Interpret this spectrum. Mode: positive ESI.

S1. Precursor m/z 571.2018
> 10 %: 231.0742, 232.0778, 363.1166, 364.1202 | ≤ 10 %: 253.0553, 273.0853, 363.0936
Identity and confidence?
Best ion formula, uncertain: C22H36KN4O11+. Another ion of the same compound would help confirm this. Estimated probability 0.55. Eluted at 0.6 min.
Assigned peaks: 363.1166: C12H24KN2O8+; 273.0853: C9H18KN2O5+; 231.0742: C7H16KN2O4+

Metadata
Organism or sample type: Homo sapiens
MS platform: Q Exactive
Preparation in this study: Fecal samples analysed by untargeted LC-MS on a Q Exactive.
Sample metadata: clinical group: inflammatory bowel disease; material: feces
Title: IBD Stool Samples Metabolomics
